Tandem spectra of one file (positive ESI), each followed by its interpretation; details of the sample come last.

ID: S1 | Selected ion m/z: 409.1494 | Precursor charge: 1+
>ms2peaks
215.1069 (24) (C14H15O2+); 227.1069 (24) (C15H15O2+); 229.1224 (25) (C15H17O2+);
239.1067 (30) (C16H15O2+); 253.1221 (33) (C17H17O2+); 255.1389 (31) (C17H19O2+);
257.1173 (35) (C16H17O3+); 271.1304 (28); 281.1169 (33) (C18H17O3+);
285.1115 (32) (C17H17O4+); 299.1277 (58) (C18H19O4+); 303.1227 (25) (C17H19O5+);
317.1388 (32) (C18H21O5+ (C2H4O4 lost)); 327.1228 (54) (C19H19O5+ (CH6O4 lost)); 327.1598 (28);
345.1345 (72) (C19H21O6+ (CH2O2 + H2O lost)); 355.1144 (27); 363.1457 (44);
373.1267 (69); 373.1676 (24); 391.1378 (92) (C20H23O8+ (H2O lost));
409.1494 (100) (C20H25O9+ (precursor))
-> [M+H]+ of C20H24O9; a weak lead is Eurycomanone, C=C1C(O)C2(O)OCC34C(CC5C(C)=CC(=O)C(O)C5(C)C23)OC(=O)C(O)C14O or something close to it. RT 4.2 min.
Possible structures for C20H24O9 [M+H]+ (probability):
Eurycomanone, C=C1C(O)C2(O)OCC34C(CC5C(C)=CC(=O)C(O)C5(C)C23)OC(=O)C(O)C14O: 19%
CC1C(=O)OC2C(O)C34C5CC(C(C)(C)C)C36CC(=O)OC6OC4(C(=O)O5)C12O: 9%
CC1=CC(=O)C(O)C2(C)C1CC1OC(=O)C(O)C3(O)C(C)C4(O)C(=O)OCC13C42: 7%
none of these: 65%

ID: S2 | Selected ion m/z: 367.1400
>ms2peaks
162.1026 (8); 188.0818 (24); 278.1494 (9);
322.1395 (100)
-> Ion formula probably C18H23O8+. A better scan would help confirm this. RT 4.3 min.

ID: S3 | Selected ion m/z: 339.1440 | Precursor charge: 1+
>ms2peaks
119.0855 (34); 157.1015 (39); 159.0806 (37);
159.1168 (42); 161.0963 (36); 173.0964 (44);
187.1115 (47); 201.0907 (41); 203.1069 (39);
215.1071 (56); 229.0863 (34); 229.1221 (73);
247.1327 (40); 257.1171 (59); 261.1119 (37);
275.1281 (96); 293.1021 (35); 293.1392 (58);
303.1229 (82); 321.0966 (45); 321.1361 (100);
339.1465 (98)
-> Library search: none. No formula scored well. Neutral losses: 2 H2O to 303.1229, CH2O2 to 293.1392, CH2O2 + H2O to 275.1281, C6H12O6 to 159.0806. Low-mass fragments fit 159.1168 C12H15+, 157.1015 C12H13+, 119.0855 C9H11+. RT 4.3 min.

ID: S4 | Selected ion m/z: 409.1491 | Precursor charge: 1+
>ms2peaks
109.0648 (27) (C7H9O+); 211.1119 (30) (C15H15O+); 229.1227 (26) (C15H17O2+);
239.1069 (26) (C16H15O2+); 243.1013 (27) (C15H15O3+); 255.1381 (33) (C17H19O2+);
257.1162 (37); 271.1329 (37) (C17H19O3+); 281.1167 (29) (C18H17O3+);
283.1324 (36) (C18H19O3+); 285.1125 (42) (C17H17O4+); 299.1277 (59) (C18H19O4+);
317.1388 (40) (C18H21O5+ (C2H4O4 lost)); 327.1227 (73) (C19H19O5+ (CH6O4 lost)); 327.1601 (36);
345.1346 (81) (C19H21O6+ (CH2O2 + H2O lost)); 349.1309 (30); 355.1167 (26) (C20H19O6+ (3 H2O lost));
363.1455 (46); 373.1298 (71) (C20H21O7+ (2 H2O lost)); 391.1390 (100) (C20H23O8+ (H2O lost));
409.1488 (99) (C20H25O9+ (precursor))
-> [M+H]+ of C20H24O9; a weak lead is Eurycomanone, C=C1C(O)C2(O)OCC34C(CC5C(C)=CC(=O)C(O)C5(C)C23)OC(=O)C(O)C14O or something close to it. RT 4.3 min.
Possible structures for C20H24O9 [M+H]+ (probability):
Eurycomanone, C=C1C(O)C2(O)OCC34C(CC5C(C)=CC(=O)C(O)C5(C)C23)OC(=O)C(O)C14O: 19%
CC1C(=O)OC2C(O)C34C5CC(C(C)(C)C)C36CC(=O)OC6OC4(C(=O)O5)C12O: 9%
CC1=CC(=O)C(O)C2(C)C1CC1OC(=O)C(O)C3(O)C(C)C4(O)C(=O)OCC13C42: 7%
none of these: 65%

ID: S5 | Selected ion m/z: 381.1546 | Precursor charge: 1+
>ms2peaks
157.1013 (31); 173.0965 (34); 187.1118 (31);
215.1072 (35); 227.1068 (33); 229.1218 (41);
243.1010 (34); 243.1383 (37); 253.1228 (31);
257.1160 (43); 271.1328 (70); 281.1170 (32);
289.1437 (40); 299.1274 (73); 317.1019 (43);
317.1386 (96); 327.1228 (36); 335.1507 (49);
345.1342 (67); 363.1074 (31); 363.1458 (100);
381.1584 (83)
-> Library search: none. No formula scored well. Neutral losses: 2 H2O to 345.1342, 3 H2O to 327.1228, CH2O2 + H2O to 317.1386. Low-mass fragments fit 157.1013 C12H13+. RT 4.3 min.

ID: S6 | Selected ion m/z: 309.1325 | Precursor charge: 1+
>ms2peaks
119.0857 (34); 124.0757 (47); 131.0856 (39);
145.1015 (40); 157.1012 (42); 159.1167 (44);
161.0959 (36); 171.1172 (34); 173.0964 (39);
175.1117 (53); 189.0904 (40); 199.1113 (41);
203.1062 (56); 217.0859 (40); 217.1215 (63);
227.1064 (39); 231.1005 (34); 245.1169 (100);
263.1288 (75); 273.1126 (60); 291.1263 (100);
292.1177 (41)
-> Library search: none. No formula scored well. Neutral losses: 2 H2O to 273.1126, CH2O2 + H2O to 245.1169. Low-mass fragments fit 171.1172 C13H15+, 159.1167 C12H15+, 157.1012 C12H13+, 131.0856 C10H11+, 124.0757 C7H10NO+, 119.0857 C9H11+. RT 4.4 min.

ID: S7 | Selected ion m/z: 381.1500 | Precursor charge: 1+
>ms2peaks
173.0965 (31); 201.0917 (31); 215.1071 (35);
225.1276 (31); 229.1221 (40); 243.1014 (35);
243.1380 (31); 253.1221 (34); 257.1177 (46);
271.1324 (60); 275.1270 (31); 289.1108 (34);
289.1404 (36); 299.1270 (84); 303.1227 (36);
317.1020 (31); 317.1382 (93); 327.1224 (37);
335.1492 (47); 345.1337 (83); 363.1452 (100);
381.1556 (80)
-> Probably not a sample metabolite as such: calcium adduct ion, CaC14H31NO6S+. RT 4.4 min.

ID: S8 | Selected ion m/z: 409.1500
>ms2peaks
173.0962 (22) (C12H13O+); 211.1125 (22) (C15H15O+); 215.1071 (22) (C14H15O2+);
241.1224 (25) (C16H17O2+); 255.1384 (29) (C17H19O2+); 257.1165 (30) (C16H17O3+);
271.1325 (26) (C17H19O3+); 283.1329 (31) (C18H19O3+); 285.1121 (27) (C17H17O4+);
299.1276 (50) (C18H19O4+); 303.1225 (23) (C17H19O5+); 317.1386 (32) (C18H21O5+ (C2H4O4 lost));
327.1229 (56) (C19H19O5+ (CH6O4 lost)); 327.1596 (31); 345.1340 (69) (C19H21O6+ (CH2O2 + H2O lost));
345.1712 (29); 363.1455 (42); 373.1255 (57);
373.1722 (26); 391.1364 (79); 391.1801 (28);
409.1488 (100) (C20H25O9+ (precursor))
-> The ion is C20H25O9+. RT 4.5 min.

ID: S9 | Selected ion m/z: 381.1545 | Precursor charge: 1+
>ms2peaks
109.0648 (29) (C7H9O+); 157.1013 (29) (C12H13+); 187.1114 (34) (C13H15O+);
201.0909 (28) (C13H13O2+); 211.1124 (29) (C15H15O+); 215.1071 (32) (C14H15O2+);
229.1222 (49) (C15H17O2+); 243.1382 (36) (C16H19O2+); 253.1226 (38) (C17H17O2+);
257.1169 (49) (C16H17O3+); 271.1326 (54) (C17H19O3+); 275.1283 (29) (C16H19O4+);
289.1435 (36) (C17H21O4+ (C2H4O4 lost)); 299.1274 (79) (C18H19O4+ (CH6O4 lost)); 317.1387 (84) (C18H21O5+ (CH2O2 + H2O lost));
327.1231 (36) (C19H19O5+ (3 H2O lost)); 335.1124 (30) (C17H19O7+ (C2H6O lost)); 335.1503 (56) (C18H23O6+ (CH2O2 lost));
345.1347 (80) (C19H21O6+ (2 H2O lost)); 363.1068 (31); 363.1464 (100);
381.1555 (86) (C19H25O8+ (precursor))
-> Likely formula C19H24O8 ([M+H]+, ion C19H25O8+). RT 4.5 min.

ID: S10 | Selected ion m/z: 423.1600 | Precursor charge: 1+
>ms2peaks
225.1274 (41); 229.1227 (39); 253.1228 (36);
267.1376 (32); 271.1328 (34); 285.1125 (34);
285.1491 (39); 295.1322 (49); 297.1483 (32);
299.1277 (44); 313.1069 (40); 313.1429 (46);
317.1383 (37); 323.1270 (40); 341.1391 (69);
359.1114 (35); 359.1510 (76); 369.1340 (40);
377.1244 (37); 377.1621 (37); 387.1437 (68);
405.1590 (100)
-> Probably not a sample metabolite as such: calcium adduct ion, CaC16H33NO7S+. A better scan would help confirm this. RT 4.5 min.

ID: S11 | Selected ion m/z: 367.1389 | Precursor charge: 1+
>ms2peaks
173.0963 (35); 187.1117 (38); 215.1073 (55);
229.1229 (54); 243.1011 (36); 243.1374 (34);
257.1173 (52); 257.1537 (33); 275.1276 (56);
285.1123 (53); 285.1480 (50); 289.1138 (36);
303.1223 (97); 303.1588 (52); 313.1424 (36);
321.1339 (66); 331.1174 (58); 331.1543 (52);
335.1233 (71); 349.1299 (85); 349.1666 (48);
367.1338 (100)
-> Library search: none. No formula scored well. Neutral losses: 2 H2O to 331.1174, CH2O2 to 321.1339, CH2O2 + H2O to 303.1223. RT 4.5 min.

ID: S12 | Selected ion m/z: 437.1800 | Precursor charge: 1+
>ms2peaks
211.1121 (38) (C15H15O+); 267.1391 (38) (C18H19O2+); 281.1540 (37) (C19H21O2+);
283.1328 (44) (C18H19O3+); 299.1281 (40) (C18H19O4+); 309.1119 (38) (C19H17O4+);
309.1485 (48) (C20H21O3+); 313.1437 (43) (C19H21O4+); 327.1231 (44) (C19H19O5+);
327.1591 (47) (C20H23O4+); 337.1430 (43) (C21H21O4+); 345.1353 (38);
355.1169 (52) (C20H19O6+ (C2H10O3 lost)); 355.1545 (68) (C21H23O5+ (CH6O4 lost)); 373.1240 (82);
373.1700 (65); 383.1485 (43) (C22H23O6+ (3 H2O lost)); 391.1347 (58);
401.1137 (71); 401.1665 (73); 419.1307 (54);
419.1801 (100)
-> Likely formula C22H28O9 ([M+H]+, ion C22H29O9+). A better scan would help confirm this. RT 4.5 min.

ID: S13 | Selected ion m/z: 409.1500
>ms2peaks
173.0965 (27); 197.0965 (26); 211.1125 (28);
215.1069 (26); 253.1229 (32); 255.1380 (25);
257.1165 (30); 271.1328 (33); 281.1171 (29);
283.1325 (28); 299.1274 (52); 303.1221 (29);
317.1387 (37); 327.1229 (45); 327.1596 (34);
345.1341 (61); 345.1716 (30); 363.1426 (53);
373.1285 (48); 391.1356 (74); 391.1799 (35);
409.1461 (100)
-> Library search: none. No formula scored well. Neutral losses: 2 H2O to 373.1285, CH2O2 + H2O to 345.1341. RT 4.6 min.

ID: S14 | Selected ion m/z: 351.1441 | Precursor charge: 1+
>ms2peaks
157.1012 (26) (C12H13+); 159.1174 (21) (C12H15+); 171.1168 (30) (C13H15+);
187.1118 (25) (C13H15O+); 199.1118 (30) (C14H15O+); 213.1273 (32) (C15H17O+);
217.1219 (25) (C14H17O2+); 227.1069 (34) (C15H15O2+); 241.1225 (48) (C16H17O2+);
243.1385 (22) (C16H19O2+); 245.1166 (32) (C15H17O3+); 259.1315 (39);
269.1172 (33) (C17H17O3+ (CH6O4 lost)); 273.1124 (22) (C16H17O4+ (C2H6O3 lost)); 287.1280 (73) (C17H19O4+ (CH2O2 + H2O lost));
287.1634 (23); 305.1389 (48) (C17H21O5+ (CH2O2 lost)); 315.1231 (48) (C18H19O5+ (2 H2O lost));
315.1597 (25); 333.1349 (69); 333.1739 (26);
351.1451 (100) (C18H23O7+ (precursor))
-> Likely formula C18H22O7 ([M+H]+, ion C18H23O7+). RT 4.7 min.

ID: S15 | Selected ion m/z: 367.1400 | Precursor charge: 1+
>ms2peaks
171.1170 (45) (C13H15+); 173.0965 (40) (C12H13O+); 187.1120 (37) (C13H15O+);
201.0907 (34) (C13H13O2+); 215.1068 (58) (C14H15O2+); 229.1227 (53) (C15H17O2+);
243.1020 (35) (C15H15O3+); 243.1374 (33) (C16H19O2+); 257.1168 (68) (C16H17O3+);
259.1334 (36) (C16H19O3+); 275.1281 (59) (C16H19O4+ (C2H4O4 lost)); 285.1121 (69) (C17H17O4+ (CH6O4 lost));
285.1482 (60); 303.1228 (83) (C17H19O5+ (CH2O2 + H2O lost)); 303.1588 (57);
313.1438 (39); 321.1340 (71) (C17H21O6+ (CH2O2 lost)); 331.1176 (66) (C18H19O6+ (2 H2O lost));
331.1547 (59); 349.1287 (93) (C18H21O7+ (H2O lost)); 349.1671 (67);
367.1382 (100) (C18H23O8+ (precursor))
-> Likely formula C18H22O8 ([M+H]+, ion C18H23O8+). RT 4.7 min.

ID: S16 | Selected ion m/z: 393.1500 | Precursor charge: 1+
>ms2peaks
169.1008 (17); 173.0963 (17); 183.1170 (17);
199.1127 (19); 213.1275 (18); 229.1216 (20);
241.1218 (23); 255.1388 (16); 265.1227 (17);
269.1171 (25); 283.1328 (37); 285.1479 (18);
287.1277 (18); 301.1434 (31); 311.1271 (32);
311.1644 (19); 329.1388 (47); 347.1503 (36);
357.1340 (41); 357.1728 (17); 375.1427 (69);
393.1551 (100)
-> Probably not a sample metabolite as such: calcium adduct ion, CaC15H31NO6S+. RT 4.7 min.

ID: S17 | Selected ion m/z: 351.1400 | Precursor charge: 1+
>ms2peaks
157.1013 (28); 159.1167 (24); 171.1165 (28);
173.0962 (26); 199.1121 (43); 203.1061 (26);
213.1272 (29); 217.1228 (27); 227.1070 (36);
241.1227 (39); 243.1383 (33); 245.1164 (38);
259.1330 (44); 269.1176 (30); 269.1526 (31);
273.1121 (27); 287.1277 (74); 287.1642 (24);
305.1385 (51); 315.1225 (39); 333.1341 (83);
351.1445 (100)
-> Probably not a sample metabolite as such: calcium adduct ion, CaC18H28O2Cl+. RT 4.7 min.

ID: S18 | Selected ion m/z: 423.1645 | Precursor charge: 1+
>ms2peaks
109.0649 (30) (C7H9O+); 135.0804 (27) (C9H11O+); 183.1169 (28) (C14H15+);
199.1115 (27) (C14H15O+); 225.1278 (29) (C16H17O+); 253.1222 (30) (C17H17O2+);
257.1181 (26) (C16H17O3+); 267.1382 (29) (C18H19O2+); 285.1483 (25) (C18H21O3+);
295.1321 (31) (C19H19O3+); 297.1480 (30) (C19H21O3+); 299.1274 (36) (C18H19O4+);
313.1430 (58) (C19H21O4+); 323.1281 (36) (C20H19O4+); 331.1541 (36) (C19H23O5+ (C2H4O4 lost));
341.1385 (52) (C20H21O5+ (CH6O4 lost)); 359.1501 (64) (C20H23O6+ (CH2O2 + H2O lost)); 369.1342 (38) (C21H21O6+ (3 H2O lost));
377.1613 (41); 387.1418 (73); 405.1551 (72) (C21H25O8+ (H2O lost));
423.1650 (100) (C21H27O9+ (precursor))
-> Likely formula C21H26O9 ([M+H]+, ion C21H27O9+). Class: Prenol lipids. RT 4.8 min.

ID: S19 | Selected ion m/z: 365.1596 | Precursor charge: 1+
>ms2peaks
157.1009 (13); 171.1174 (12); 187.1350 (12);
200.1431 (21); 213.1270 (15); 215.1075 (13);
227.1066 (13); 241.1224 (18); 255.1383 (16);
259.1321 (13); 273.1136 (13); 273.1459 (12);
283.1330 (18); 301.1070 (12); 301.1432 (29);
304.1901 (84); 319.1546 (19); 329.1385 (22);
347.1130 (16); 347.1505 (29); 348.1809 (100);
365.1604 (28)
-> Likely formula C19H24O7 ([M+H]+, ion C19H25O7+). RT 4.8 min.

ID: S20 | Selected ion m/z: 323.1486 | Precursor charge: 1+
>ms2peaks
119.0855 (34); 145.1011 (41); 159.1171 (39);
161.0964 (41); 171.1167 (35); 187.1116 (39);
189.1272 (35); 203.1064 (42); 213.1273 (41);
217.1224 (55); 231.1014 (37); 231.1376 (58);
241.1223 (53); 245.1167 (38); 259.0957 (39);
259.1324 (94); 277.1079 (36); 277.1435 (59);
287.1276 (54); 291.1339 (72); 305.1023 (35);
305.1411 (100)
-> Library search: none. No formula scored well. Neutral losses: 2 H2O to 287.1276, CH2O2 to 277.1435, CH2O2 + H2O to 259.1324, C6H10O5 to 161.0964. Low-mass fragments fit 171.1167 C13H15+, 159.1171 C12H15+, 119.0855 C9H11+. RT 4.8 min.

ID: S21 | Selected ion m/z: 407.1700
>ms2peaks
199.1119 (24) (C14H15O+); 227.1075 (24) (C15H15O2+); 253.1220 (22) (C17H17O2+);
255.1392 (31); 279.1383 (26) (C19H19O2+); 283.1324 (27) (C18H19O3+);
287.1280 (21) (C17H19O4+); 297.1126 (27) (C18H17O4+); 297.1487 (34) (C19H21O3+);
301.1439 (22) (C18H21O4+); 304.1898 (25); 315.1585 (22) (C19H23O4+ (C2H4O4 lost));
325.1434 (37) (C20H21O4+ (CH6O4 lost)); 343.1179 (30) (C19H19O6+ (C2H8O2 lost)); 343.1551 (57) (C20H23O5+ (CH2O2 + H2O lost));
347.1966 (58); 361.1267 (29); 361.1666 (26);
371.1502 (50) (C21H23O6+ (2 H2O lost)); 389.1230 (27); 389.1635 (62);
407.1720 (100) (C21H27O8+ (precursor))
-> Likely formula C21H26O8 ([M+H]+, ion C21H27O8+). RT 4.8 min.

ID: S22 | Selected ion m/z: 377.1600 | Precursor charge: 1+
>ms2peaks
173.0966 (15) (C12H13O+); 183.1175 (14) (C14H15+); 211.1128 (19) (C15H15O+);
225.1287 (16); 239.1060 (15) (C16H15O2+); 241.1223 (17) (C16H17O2+);
253.1225 (16) (C17H17O2+); 257.1169 (15) (C16H17O3+); 267.1384 (22) (C18H19O2+);
271.1328 (15) (C17H19O3+); 285.1125 (18) (C17H17O4+ (C3H8O3 lost)); 285.1489 (24) (C18H21O3+ (C2H4O4 lost));
295.1325 (15) (C19H19O3+ (CH6O4 lost)); 313.1430 (43) (C19H21O4+ (CH2O2 + H2O lost)); 317.1410 (14);
331.1181 (21) (C18H19O6+ (C2H6O lost)); 331.1558 (37); 341.1390 (27) (C20H21O5+ (2 H2O lost));
341.1754 (14); 359.1129 (19); 359.1517 (52);
377.1615 (100) (C20H25O7+ (precursor))
-> Likely formula C20H24O7 ([M+H]+, ion C20H25O7+). RT 4.8 min.
Possible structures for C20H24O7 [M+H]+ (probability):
Ailanthone, C=C1C(O)C2(O)OCC34C(CC5C(C)=CC(=O)C(O)C5(C)C23)OC(=O)CC14: 7%
CC1C(=O)OC2CC34C5CC(C(C)(C)C)C36CC(=O)OC6OC4(C(=O)O5)C21: 5%
Shinjudilactone, CC1=CC(=O)C(O)C2(C)C1CC1OC(=O)CC3C(C)C4(O)C(=O)OCC13C42: 5%
none of these: 83%

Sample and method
Source given for the study: environmental samples
Mass spectrometer: Q Exactive
Run details: latitude and longitude as deposited: 34.85 N, 121.53 W; extract: PPL solid-phase extraction, methanol elution; method: C18 reverse phase, positive ESI, Q Exactive; material: seawater dissolved organic matter
Project: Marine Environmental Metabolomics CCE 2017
